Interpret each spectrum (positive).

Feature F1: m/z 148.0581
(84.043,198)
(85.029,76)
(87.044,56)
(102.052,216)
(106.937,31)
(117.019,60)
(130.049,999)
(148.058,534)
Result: Precursor loses CH2O2 to 102.052, CH2O2 + H2O to 84.043. Formula: undetermined. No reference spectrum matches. tR 16 s.

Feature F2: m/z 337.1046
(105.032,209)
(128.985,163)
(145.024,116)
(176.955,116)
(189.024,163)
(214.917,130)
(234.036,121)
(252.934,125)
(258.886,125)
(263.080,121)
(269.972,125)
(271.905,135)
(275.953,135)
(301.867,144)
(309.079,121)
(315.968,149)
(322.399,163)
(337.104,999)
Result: Tentative composition C18H18NaO5+. Much of the strong signal is not assigned to this ion. tR 84 s.

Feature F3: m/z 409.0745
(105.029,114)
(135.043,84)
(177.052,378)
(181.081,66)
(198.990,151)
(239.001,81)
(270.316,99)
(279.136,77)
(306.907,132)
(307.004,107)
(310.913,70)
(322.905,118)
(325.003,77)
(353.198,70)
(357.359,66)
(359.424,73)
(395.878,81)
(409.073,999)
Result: Ion formula C16H18NaO11+; adduct and structure open. A better scan would help confirm this. tR 104 s.

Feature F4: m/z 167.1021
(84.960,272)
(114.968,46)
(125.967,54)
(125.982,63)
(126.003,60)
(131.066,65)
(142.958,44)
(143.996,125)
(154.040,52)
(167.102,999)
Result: Likely siloxane background ion. A better scan would help confirm this. tR 134 s.

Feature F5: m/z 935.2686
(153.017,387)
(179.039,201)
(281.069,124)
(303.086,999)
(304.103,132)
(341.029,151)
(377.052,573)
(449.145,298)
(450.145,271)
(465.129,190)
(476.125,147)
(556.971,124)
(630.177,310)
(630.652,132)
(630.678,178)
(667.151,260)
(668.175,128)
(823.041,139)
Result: Tentative composition C39H51O26+. tR 167 s.
Fragment ions: m/z 341.029 C17H9O8+; m/z 303.086 C16H15O6+; m/z 153.017 C7H5O4+

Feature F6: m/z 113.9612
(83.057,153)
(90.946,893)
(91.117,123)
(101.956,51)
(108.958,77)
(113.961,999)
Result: Likely inorganic or metal-containing ion. A better scan would help confirm this. tR 238 s.

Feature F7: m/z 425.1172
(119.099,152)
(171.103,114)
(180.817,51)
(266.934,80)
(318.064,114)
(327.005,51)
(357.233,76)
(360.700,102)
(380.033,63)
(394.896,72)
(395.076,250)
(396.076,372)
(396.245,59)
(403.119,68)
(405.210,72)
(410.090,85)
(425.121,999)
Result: Ion formula C21H22NaO8+; adduct and structure open. A better scan would help confirm this. tR 315 s.

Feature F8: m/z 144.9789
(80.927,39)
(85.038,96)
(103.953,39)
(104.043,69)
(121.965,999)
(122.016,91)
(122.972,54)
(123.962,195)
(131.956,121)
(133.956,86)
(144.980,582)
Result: Likely inorganic or metal-containing ion. tR 569 s.

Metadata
Sample origin: Citrus sinensis
Acquired on: maXis 4G
Preparation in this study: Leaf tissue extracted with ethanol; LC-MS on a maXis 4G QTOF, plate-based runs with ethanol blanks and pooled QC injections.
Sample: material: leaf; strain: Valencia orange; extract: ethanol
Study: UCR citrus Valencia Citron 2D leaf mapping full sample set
